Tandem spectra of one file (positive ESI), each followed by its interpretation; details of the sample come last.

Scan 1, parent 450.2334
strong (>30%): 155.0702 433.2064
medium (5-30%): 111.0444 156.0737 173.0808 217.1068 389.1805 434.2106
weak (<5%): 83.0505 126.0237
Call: [M+NH4]+ of C20H32O10, probably 1,4,7,14,17,20-hexaoxacyclohexacosane-8,13,21,26-tetrone, O=C1CCCCC(=O)OCCOCCOC(=O)CCCCC(=O)OCCOCCO1. Likely class: Carboxylic acids and derivatives. Eluted at 79 s.
Fragment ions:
  83.0505: C5H7O+
  111.0444: C6H7O2+
  173.0808: C8H13O4+
  217.1068: C10H17O5+
  389.1805: C18H29O9+ loss of C2H7NO
  433.2064: C20H33O10+ loss of NH3
Chance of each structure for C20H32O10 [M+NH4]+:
  1,4,7,14,17,20-hexaoxacyclohexacosane-8,13,21,26-tetrone, O=C1CCCCC(=O)OCCOCCOC(=O)CCCCC(=O)OCCOCCO1, p=0.73
  something else, p=0.27

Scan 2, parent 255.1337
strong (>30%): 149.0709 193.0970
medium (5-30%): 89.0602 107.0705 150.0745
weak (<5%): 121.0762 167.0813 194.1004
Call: [M+H]+ of C12H18N2O4; a weak lead is Cc1ccc(NC(=O)OCCOCCO)cc1N or something close to it. Likely class: Benzene and substituted derivatives. Eluted at 79 s.
Fragment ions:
  89.0602: C4H9O2+
  107.0705: C4H11O3+
  121.0762: C7H9N2+
  149.0709: C8H9N2O+
  167.0813: C8H11N2O2+ loss of C4H8O2
  193.0970: C10H13N2O2+ loss of C2H6O2
Chance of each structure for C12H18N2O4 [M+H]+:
  Cc1ccc(NC(=O)OCCOCCO)cc1N, p=0.39
  Cc1ccc(N)cc1NC(=O)OCCOCCO, p=0.21
  Cc1c(N)cccc1NC(=O)OCCOCCO, p=0.15
  something else, p=0.25

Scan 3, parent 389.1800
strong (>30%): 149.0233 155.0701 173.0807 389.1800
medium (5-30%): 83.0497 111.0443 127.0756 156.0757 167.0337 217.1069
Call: [M+H]+ of C18H28O9; best candidate, uncertain: 1,4,7,14,17-pentaoxacyclotricosane-8,13,18,23-tetrone, O=C1CCCCC(=O)OCCOC(=O)CCCCC(=O)OCCOCCO1. Eluted at 81 s.
Fragment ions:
  83.0497: C5H7O+
  111.0443: C6H7O2+
  127.0756: C7H11O2+
  149.0233: C8H5O3+
  167.0337: C8H7O4+
  173.0807: C8H13O4+
  217.1069: C10H17O5+
  389.1800: precursor
Chance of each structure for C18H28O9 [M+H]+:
  1,4,7,14,17-pentaoxacyclotricosane-8,13,18,23-tetrone, O=C1CCCCC(=O)OCCOC(=O)CCCCC(=O)OCCOCCO1, p=0.65
  something else, p=0.35

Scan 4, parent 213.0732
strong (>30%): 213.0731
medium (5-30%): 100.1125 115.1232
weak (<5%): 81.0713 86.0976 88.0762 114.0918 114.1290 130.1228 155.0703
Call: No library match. Formula: undetermined. Eluted at 82 s.

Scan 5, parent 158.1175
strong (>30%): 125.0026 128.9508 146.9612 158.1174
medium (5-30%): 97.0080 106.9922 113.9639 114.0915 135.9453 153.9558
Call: Best ion formula, uncertain: C8H16NO2+. This spectrum alone may not be enough to confirm it. Much of the strong signal is not assigned to this ion. Eluted at 83 s.

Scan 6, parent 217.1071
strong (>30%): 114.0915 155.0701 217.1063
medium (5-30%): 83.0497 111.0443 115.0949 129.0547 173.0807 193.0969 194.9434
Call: Best ion formula, uncertain: C10H17O5+. Eluted at 83 s.

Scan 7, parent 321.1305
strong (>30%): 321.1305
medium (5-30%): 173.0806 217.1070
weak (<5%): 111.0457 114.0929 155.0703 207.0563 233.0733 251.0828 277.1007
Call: [M+K]+ of C12H26O7; best candidate, uncertain: Hexaethylene glycol, OCCOCCOCCOCCOCCOCCO. This ion alone may not settle the call. Eluted at 83 s.
Fragment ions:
  173.0806: C8H13O4+
  217.1070: C10H17O5+
  321.1305: precursor

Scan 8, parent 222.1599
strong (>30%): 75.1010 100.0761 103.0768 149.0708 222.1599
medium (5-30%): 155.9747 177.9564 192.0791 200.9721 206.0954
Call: Ion C12H20N3O+, likely [M+H]+ of C12H19N3O; structure open. Eluted at 83 s.

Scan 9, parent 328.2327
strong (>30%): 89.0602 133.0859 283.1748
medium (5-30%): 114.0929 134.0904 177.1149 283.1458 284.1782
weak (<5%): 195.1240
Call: Best ion formula, uncertain: C14H34NO7+. Eluted at 83 s.
Fragment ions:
  89.0602: C4H9O2+
  133.0859: C6H13O3+
  177.1149: C11H15NO+•
  283.1748: C12H27O7+ loss of C2H7N

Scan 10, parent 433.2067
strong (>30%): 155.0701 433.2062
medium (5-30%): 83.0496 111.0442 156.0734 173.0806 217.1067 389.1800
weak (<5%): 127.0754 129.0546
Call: [M+H]+ of C20H32O10; best candidate, uncertain: 1,4,7,14,17,20-hexaoxacyclohexacosane-8,13,21,26-tetrone, O=C1CCCCC(=O)OCCOCCOC(=O)CCCCC(=O)OCCOCCO1. Eluted at 84 s.
Fragment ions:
  83.0496: C5H7O+
  111.0442: C6H7O2+
  127.0754: C7H11O2+
  129.0546: C6H9O3+
  173.0806: C8H13O4+
  217.1067: C10H17O5+
  389.1800: C18H29O9+ loss of C2H4O
  433.2062: precursor
Chance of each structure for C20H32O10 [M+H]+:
  1,4,7,14,17,20-hexaoxacyclohexacosane-8,13,21,26-tetrone, O=C1CCCCC(=O)OCCOCCOC(=O)CCCCC(=O)OCCOCCO1, p=0.67
  something else, p=0.33

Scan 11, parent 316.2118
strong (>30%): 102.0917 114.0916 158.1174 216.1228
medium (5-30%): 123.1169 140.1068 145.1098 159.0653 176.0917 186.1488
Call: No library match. Tentative formulas, best first: C16H30NO5+ (82% of fragment height). If right, neutral C16H29NO5, [M+H]+. Under C16H30NO5+: main product ions: 216.1228 C10H18NO4+, 186.1488 C10H20NO2+, 176.0917 C7H14NO4+, 159.0653 C7H11O4+, 158.1174 C8H16NO2+, 140.1068 C8H14NO+, 123.1169 C9H15+, 114.0916 C6H12NO+, 102.0917 C5H12NO+. Eluted at 84 s.

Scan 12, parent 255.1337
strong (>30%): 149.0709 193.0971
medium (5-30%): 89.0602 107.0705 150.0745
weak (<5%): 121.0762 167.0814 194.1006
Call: [M+H]+ of C12H18N2O4; a weak lead is Cc1ccc(NC(=O)OCCOCCO)cc1N or something close to it. Eluted at 85 s.
Fragment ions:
  89.0602: C4H9O2+
  107.0705: C4H11O3+
  121.0762: C7H9N2+
  149.0709: C8H9N2O+
  167.0814: C8H11N2O2+ loss of C4H8O2
  193.0971: C10H13N2O2+ loss of C2H6O2
Chance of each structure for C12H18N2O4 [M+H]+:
  Cc1ccc(NC(=O)OCCOCCO)cc1N, p=0.39
  Cc1ccc(N)cc1NC(=O)OCCOCCO, p=0.21
  Cc1c(N)cccc1NC(=O)OCCOCCO, p=0.15
  something else, p=0.25

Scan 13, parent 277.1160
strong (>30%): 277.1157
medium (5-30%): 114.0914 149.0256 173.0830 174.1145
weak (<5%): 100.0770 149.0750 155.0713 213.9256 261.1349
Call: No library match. Formula: undetermined. By mass alone: 100.0770 C5H10NO+. Eluted at 85 s.

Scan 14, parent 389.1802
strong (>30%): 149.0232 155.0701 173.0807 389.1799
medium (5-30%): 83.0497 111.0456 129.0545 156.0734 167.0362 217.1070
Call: [M+H]+ of C18H28O9; best candidate, uncertain: 1,4,7,14,17-pentaoxacyclotricosane-8,13,18,23-tetrone, O=C1CCCCC(=O)OCCOC(=O)CCCCC(=O)OCCOCCO1. Eluted at 87 s.
Fragment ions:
  83.0497: C5H7O+
  129.0545: C6H9O3+
  149.0232: C8H5O3+
  173.0807: C8H13O4+
  217.1070: C10H17O5+
  389.1799: precursor
Chance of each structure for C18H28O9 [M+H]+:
  1,4,7,14,17-pentaoxacyclotricosane-8,13,18,23-tetrone, O=C1CCCCC(=O)OCCOC(=O)CCCCC(=O)OCCOCCO1, p=0.65
  something else, p=0.35

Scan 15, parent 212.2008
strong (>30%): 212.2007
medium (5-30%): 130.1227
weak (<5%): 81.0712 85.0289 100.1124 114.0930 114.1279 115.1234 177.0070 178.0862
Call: Ion C13H26NO+, likely [M+H]+ of C13H25NO; structure open. Eluted at 87 s.

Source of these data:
Sample origin: Homo sapiens
MS platform: Q Exactive
Study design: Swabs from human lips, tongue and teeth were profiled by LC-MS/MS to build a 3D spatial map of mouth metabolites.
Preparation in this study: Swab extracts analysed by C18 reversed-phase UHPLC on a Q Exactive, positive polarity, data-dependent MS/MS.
Method: C18 RP-UHPLC, Q Exactive, positive mode
Material: mouth swab
Project: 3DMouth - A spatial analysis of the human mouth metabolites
